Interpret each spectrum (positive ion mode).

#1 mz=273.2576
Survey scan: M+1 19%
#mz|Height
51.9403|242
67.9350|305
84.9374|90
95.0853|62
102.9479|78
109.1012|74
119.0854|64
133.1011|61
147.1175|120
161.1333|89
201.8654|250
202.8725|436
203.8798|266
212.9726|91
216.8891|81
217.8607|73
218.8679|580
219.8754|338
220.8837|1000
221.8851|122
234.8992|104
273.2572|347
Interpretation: By mass alone: 147.1175 C11H15+, 133.1011 C10H13+, 119.0854 C9H11+, 109.1012 C8H13+, 95.0853 C7H11+. tR 1110 s. Energy setting: 32.

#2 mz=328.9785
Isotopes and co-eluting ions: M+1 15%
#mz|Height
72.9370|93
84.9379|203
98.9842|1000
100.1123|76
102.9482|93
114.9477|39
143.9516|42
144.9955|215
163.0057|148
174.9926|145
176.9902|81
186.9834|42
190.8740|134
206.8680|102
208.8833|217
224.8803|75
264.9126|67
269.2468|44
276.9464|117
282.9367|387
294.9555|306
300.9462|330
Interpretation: Reads as inorganic or metal-containing ion. Estimated probability 0.80. tR 1111 s. Energy setting: 32.

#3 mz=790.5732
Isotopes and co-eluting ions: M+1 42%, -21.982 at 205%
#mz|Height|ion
57.0338|160|C3H5O+
57.0701|454|C4H9+
67.0543|28|
71.0730|71|
71.0856|410|C5H11+
79.0546|23|
81.0698|33|
85.1012|291|C6H13+
86.0964|737|C5H12N+
91.0542|32|
93.0702|26|
95.0855|38|
99.1162|30|
105.0704|28|
119.0855|26|
133.1016|22|
146.9819|1000|C2H5NaO4P+
585.5235|136|
607.5060|480|
731.4988|864|C41H73NaO7P+ (loss of C3H9N)
790.5731|398|C44H82NNaO7P+ (precursor)
Interpretation: Ion C44H82NNaO7P+, likely [M+Na]+ of C44H82NO7P; structure open. Estimated probability 0.77. tR 1112 s. Energy setting: 32.

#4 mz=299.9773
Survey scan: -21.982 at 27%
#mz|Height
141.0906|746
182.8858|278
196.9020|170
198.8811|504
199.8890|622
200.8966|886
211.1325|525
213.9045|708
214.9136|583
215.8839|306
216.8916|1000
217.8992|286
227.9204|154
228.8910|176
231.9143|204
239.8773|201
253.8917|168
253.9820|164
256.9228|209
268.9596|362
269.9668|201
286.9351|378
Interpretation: Reads as inorganic or metal-containing ion. Estimated probability 0.80. tR 1112 s. Energy setting: 32.

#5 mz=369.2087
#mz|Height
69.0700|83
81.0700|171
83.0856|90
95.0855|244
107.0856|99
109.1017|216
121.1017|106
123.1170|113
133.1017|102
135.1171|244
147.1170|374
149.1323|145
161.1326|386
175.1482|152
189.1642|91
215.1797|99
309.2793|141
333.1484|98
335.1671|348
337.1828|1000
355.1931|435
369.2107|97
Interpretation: Mass differences fit CH4O to 337.1828. By mass alone: 161.1326 C12H17+, 149.1323 C11H17+, 147.1170 C11H15+, 135.1171 C10H15+, 133.1017 C10H13+, 123.1170 C9H15+, 121.1017 C9H13+, 109.1017 C8H13+, 107.0856 C8H11+, 95.0855 C7H11+, 83.0856 C6H11+, 81.0700 C6H9+, 69.0700 C5H9+. Candidate ion formulas, none certain: C20H33O4S+ (92% of fragment height). The spectrum may be mixed. tR 1115 s. Energy setting: 32.

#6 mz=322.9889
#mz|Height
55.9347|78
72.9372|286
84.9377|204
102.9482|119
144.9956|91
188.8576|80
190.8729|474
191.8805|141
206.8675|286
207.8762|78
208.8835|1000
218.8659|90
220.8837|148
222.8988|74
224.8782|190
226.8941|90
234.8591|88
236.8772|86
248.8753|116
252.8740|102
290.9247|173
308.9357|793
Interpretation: Reads as inorganic or metal-containing ion. Estimated probability 0.80. The spectrum may be mixed. tR 1116 s. Energy setting: 32.

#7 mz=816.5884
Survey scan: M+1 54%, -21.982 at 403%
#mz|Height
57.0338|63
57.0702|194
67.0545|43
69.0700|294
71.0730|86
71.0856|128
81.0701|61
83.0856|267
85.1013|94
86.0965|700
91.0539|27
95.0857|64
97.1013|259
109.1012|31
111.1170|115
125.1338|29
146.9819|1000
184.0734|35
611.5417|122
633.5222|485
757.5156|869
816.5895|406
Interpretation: Mass differences fit C3H9N to 757.5156. By mass alone: 111.1170 C8H15+, 97.1013 C7H13+, 95.0857 C7H11+, 86.0965 C5H12N+, 85.1013 C6H13+, 83.0856 C6H11+, 81.0701 C6H9+, 71.0856 C5H11+, 69.0700 C5H9+, 57.0702 C4H9+, 57.0338 C3H5O+. tR 1118 s. Energy setting: 32.

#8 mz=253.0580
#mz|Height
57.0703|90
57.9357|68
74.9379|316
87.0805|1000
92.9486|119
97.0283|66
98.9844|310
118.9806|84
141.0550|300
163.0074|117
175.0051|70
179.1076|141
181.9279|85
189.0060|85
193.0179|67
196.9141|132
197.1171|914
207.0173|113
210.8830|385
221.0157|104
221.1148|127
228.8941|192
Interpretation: By mass alone: 141.0550 C7H9O3+, 97.0283 C5H5O2+, 87.0805 C5H11O+, 57.0703 C4H9+. The spectrum may be mixed. tR 1118 s. Energy setting: 32.

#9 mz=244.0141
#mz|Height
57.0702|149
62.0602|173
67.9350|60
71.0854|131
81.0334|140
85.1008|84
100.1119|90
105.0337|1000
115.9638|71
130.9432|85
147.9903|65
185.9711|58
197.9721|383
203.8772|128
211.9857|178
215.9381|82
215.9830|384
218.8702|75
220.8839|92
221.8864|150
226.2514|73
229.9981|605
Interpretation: Mass differences fit C2H4 to 215.9830, C2H6O to 197.9721. By mass alone: 62.0602 C2H8NO+. The spectrum may be mixed. tR 1119 s. Energy setting: 32.

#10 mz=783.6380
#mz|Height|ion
86.0964|161|C5H12N+
125.0000|69|C2H6O4P+
146.9819|241|
184.0735|1000|C5H15NO4P+
578.5233|28|
600.5044|66|
724.4979|43|
Interpretation: Tentatively the lipid SM 40:3;O2 (C45H87N2O6P, [M+H]+). Estimated probability 0.56. The spectrum may be mixed. tR 1120 s. Energy setting: 32.

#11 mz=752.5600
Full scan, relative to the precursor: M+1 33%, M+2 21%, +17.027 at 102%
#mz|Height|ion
55.0545|134|C4H7+
57.0337|145|C3H5O+
57.0702|378|C4H9+
67.0543|75|C5H7+
69.0700|311|C5H9+
71.0856|341|C5H11+
79.0541|64|C6H7+
81.0699|119|C6H9+
83.0856|338|C6H11+
85.1014|224|C6H13+
91.0546|49|C7H7+
95.0854|125|C7H11+
97.1013|305|C7H13+
105.0699|58|C8H9+
109.1008|59|C8H13+
111.1165|164|C8H15+
119.0857|63|C9H11+
121.1005|70|C9H13+
133.1010|53|C10H13+
184.0744|53|C5H15NO4P+
330.2785|52|C22H36NO+
611.5417|1000|C41H71O3+
Interpretation: Ion formula probably C43H79NO7P+. Estimated probability 0.77. tR 1121 s. Energy setting: 32.

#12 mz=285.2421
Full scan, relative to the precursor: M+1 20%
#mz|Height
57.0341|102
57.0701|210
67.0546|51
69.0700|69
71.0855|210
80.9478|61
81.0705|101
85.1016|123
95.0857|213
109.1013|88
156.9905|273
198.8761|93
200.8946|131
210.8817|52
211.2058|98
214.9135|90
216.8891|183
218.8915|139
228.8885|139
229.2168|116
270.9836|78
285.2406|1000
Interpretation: By mass alone: 109.1013 C8H13+, 95.0857 C7H11+, 85.1016 C6H13+, 81.0705 C6H9+, 71.0855 C5H11+, 69.0700 C5H9+, 67.0546 C5H7+, 57.0701 C4H9+, 57.0341 C3H5O+. tR 1122 s. Energy setting: 32.

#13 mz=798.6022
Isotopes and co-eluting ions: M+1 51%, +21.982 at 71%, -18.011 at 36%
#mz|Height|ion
86.0965|114|C5H12N+
125.0000|72|C2H6O4P+
184.0735|1000|C5H15NO4P+
185.0770|34|
186.0778|24|
Interpretation: Ion formula probably C45H85NO8P+. Estimated probability 0.89. tR 1123 s. Energy setting: 32.

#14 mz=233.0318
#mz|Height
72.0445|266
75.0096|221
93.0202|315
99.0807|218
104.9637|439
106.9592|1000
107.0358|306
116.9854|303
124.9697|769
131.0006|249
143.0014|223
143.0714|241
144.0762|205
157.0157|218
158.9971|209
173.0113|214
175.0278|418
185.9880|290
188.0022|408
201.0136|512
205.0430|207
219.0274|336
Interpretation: By mass alone: 107.0358 C4H3N4+, 72.0445 C3H6NO+. The spectrum may be mixed. tR 1125 s. Energy setting: 32.

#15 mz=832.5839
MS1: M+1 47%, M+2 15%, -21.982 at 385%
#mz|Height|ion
67.0545|46|C5H7+
71.0730|53|
71.0856|48|C5H11+
79.0543|34|
81.0700|51|C6H9+
83.0856|22|
85.1014|34|
86.0965|494|C5H12N+
91.0544|62|C7H7+
93.0702|37|
95.0857|62|C7H11+
105.0698|45|C8H9+
109.1011|33|
119.0856|50|C9H11+
133.1010|27|
146.9819|1000|C2H5NaO4P+
341.3053|110|C21H41O3+
489.2383|55|C25H39NaO6P+
627.5348|82|
649.5172|909|
773.5105|408|C43H75NaO8P+ (loss of C3H9N)
832.5841|357|C46H84NNaO8P+ (precursor)
Interpretation: Ion C46H84NNaO8P+, likely [M+Na]+ of C46H84NO8P; structure open. Likely class: Glycerophospholipids. Estimated probability 0.83. tR 1125 s. Energy setting: 32.

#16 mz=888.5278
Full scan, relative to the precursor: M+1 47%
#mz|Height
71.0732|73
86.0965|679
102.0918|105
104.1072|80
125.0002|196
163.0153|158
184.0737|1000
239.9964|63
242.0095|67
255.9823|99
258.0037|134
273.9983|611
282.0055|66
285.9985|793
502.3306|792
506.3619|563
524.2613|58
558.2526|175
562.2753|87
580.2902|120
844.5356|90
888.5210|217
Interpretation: By mass alone: 104.1072 C5H14NO+, 102.0918 C5H12NO+, 86.0965 C5H12N+. tR 1128 s. Energy setting: 32.

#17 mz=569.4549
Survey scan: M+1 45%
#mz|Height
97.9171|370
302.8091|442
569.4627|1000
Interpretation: Ion formula probably C35H62NaO4+. Another ion of the same compound would help confirm this. tR 1128 s. Energy setting: 32.

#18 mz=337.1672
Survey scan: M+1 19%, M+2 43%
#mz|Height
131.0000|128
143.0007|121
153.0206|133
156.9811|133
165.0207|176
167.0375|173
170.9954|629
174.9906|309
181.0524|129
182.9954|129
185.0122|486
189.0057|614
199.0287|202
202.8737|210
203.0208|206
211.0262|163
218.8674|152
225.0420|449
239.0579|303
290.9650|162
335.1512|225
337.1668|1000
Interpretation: Reads as metal adduct ion. A better scan would help confirm this. Estimated probability 0.86. tR 1130 s. Energy setting: 32.

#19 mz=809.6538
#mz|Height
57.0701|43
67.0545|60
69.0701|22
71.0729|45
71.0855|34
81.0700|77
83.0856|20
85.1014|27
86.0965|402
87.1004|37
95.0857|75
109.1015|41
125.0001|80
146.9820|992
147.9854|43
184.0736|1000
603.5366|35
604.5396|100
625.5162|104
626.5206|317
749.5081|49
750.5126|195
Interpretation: Ion formula C47H90N2O6P+; adduct and structure open. Another ion of the same compound would help confirm this. The spectrum may be mixed. tR 1130 s. Energy setting: 32.

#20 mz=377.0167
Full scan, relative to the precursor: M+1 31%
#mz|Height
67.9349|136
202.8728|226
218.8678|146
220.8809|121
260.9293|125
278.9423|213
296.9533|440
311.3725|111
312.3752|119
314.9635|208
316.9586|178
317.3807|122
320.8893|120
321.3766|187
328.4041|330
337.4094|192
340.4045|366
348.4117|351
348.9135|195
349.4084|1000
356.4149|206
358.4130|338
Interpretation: Reads as inorganic or metal-containing ion. A better scan would help confirm this. Estimated probability 0.78. tR 1131 s. Energy setting: 32.

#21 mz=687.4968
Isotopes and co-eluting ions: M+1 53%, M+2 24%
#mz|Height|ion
79.0545|5|C6H7+
81.0702|8|C6H9+
95.0860|7|C7H11+
171.8571|9|
337.2726|20|C19H38NaO3+
351.2274|28|
359.2552|10|C21H36NaO3+
383.2570|12|C23H36NaO3+
407.2544|10|
687.4958|1000|C43H68NaO5+ (precursor)
Interpretation: Ion formula probably C43H68NaO5+. Another ion of the same compound would help confirm this. Estimated probability 0.88. tR 1132 s. Energy setting: 32.

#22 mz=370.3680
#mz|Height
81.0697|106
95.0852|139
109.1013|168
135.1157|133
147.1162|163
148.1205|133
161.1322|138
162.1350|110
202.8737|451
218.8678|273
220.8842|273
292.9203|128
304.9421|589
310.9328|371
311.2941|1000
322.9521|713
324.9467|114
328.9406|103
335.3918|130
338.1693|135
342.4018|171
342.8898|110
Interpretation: Mass differences fit C3H9N to 311.2941. By mass alone: 161.1322 C12H17+, 109.1013 C8H13+, 95.0852 C7H11+, 81.0697 C6H9+. The spectrum may be mixed. tR 1133 s. Energy setting: 32.

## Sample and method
Sample origin: Homo sapiens
Instrument: Thermo Q Exactive HF-X Orbitrap
Preparation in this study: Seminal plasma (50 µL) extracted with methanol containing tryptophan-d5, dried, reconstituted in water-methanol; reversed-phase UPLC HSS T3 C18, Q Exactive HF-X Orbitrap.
Material: NIST SRM 1950 blood plasma
Run type: standard
This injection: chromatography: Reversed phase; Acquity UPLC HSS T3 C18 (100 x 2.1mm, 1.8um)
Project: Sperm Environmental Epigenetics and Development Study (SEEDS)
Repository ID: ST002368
